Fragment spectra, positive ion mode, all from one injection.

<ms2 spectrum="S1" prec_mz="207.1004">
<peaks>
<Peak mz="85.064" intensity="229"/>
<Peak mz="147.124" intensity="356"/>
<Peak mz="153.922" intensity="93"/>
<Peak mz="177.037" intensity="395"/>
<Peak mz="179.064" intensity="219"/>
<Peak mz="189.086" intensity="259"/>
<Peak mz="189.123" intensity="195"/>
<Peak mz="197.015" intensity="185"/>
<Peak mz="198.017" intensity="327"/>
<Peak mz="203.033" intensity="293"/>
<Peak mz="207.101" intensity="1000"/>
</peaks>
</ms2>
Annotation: Tentative composition C10H16NaO3+. Another ion of the same compound would help confirm this. Much of the strong signal is not assigned to this ion. tR 216 s.

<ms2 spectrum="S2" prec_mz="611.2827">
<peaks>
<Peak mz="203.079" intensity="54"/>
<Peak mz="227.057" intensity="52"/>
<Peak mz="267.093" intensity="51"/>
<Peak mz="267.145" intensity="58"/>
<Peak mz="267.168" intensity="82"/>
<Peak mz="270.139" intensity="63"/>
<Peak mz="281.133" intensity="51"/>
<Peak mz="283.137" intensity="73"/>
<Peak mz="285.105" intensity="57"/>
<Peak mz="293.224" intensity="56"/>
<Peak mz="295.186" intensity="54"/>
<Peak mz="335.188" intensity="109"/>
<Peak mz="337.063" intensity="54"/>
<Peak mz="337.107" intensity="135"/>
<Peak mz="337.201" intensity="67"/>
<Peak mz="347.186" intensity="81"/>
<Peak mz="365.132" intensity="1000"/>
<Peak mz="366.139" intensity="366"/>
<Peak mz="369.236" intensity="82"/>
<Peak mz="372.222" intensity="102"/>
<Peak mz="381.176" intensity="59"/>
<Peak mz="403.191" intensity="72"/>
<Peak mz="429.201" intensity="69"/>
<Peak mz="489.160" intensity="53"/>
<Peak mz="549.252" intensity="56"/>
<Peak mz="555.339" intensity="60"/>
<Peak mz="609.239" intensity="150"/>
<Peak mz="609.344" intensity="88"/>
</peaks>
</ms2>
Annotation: Tentative composition C33H40N4NaO6+. The call may need more than this one scan. Estimated probability 0.58. tR 292 s.
Peak assignments: m/z 283.137 C10H20N4NaO4+; m/z 365.132 C24H17N2O2+; m/z 366.139 C18H21N3NaO4+
Chance of each structure for C33H40N4O6 [M+Na]+: C=CC1=C(C)C(Cc2[nH]c(Cc3[nH]c(CC4NC(=O)C(C)=C4C=C)c(C)c3CCC(=O)O)c(CCC(=O)O)c2C)NC1=O (25%); other (75%)

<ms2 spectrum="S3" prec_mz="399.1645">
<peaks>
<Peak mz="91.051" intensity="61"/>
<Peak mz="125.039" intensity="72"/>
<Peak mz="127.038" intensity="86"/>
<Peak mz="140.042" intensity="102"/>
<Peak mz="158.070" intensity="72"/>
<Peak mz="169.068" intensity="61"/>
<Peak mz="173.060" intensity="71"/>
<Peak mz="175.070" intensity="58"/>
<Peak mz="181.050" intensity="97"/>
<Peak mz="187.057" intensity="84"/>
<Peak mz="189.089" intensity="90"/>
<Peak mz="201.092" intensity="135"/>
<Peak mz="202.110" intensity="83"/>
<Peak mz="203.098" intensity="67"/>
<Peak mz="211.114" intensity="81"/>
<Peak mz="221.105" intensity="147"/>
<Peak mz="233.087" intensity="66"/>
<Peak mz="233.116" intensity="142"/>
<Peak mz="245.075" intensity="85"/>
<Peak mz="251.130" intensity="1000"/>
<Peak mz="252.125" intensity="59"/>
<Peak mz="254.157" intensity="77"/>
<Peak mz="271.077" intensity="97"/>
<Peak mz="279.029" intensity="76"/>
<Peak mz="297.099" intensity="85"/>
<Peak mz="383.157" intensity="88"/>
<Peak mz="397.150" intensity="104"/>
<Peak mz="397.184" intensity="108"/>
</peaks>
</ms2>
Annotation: Formula candidates: C20H23N4O5+ (score 0.17, explains 83%). tR 173 s.

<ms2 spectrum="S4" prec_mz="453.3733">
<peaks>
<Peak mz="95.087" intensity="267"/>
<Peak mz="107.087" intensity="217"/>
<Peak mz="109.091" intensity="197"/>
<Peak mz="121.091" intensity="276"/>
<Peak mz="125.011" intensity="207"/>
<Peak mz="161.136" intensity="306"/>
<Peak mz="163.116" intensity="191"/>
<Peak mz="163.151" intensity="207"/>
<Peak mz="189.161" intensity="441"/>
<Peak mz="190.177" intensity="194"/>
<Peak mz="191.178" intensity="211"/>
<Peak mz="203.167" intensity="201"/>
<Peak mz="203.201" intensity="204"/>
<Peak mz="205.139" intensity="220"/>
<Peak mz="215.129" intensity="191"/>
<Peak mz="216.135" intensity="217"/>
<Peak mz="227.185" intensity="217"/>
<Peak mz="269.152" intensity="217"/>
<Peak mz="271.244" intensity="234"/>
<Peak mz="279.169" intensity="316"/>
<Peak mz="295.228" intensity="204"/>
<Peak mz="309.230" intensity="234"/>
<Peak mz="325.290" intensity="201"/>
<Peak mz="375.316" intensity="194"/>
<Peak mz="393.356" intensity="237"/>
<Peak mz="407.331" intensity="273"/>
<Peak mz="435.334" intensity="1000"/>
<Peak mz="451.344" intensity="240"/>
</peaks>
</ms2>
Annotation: Losses from the precursor: C2H6O to 407.331, C2H4O2 to 393.356. Fragments with one fitting formula: 107.087 C8H11+, 95.087 C7H11+. tR 468 s.

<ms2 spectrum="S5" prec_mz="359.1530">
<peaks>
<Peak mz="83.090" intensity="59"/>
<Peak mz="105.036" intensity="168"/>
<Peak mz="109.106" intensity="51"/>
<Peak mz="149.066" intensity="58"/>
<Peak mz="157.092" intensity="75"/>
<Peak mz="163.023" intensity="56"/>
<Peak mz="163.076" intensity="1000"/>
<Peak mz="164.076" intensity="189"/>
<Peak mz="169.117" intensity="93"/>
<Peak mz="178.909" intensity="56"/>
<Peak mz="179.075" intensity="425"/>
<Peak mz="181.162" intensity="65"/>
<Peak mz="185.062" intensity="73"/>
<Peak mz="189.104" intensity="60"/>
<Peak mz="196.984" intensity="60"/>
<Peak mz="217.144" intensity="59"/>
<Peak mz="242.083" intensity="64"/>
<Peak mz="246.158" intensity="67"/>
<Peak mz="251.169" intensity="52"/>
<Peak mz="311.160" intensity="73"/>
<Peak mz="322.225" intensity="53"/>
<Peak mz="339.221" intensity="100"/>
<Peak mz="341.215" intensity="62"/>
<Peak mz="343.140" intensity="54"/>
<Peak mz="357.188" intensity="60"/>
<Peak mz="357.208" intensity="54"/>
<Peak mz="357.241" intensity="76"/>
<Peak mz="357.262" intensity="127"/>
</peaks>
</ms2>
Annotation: Formula candidates: C18H23N4O2S+ (score 0.10, explains 63%). tR 320 s.

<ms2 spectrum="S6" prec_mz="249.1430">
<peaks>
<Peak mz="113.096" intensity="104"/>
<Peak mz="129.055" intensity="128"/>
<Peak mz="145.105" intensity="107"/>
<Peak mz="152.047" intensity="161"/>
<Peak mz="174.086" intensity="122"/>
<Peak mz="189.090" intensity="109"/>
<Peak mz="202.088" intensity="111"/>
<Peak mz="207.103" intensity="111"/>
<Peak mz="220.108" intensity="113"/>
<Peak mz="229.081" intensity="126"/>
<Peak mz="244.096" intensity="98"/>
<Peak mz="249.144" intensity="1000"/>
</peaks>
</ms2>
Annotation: Tentative composition C13H22NaO3+. Another ion of the same compound would help confirm this. tR 216 s.

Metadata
Organism or sample type: Homo sapiens
Mass spectrometer: maXis
Run details: extract: 80% methanol; method: reverse phase C18, positive ESI, maXis II; clinical group: deceased; treatment: decomposition of donor body outdoors; material: skin swab
Study: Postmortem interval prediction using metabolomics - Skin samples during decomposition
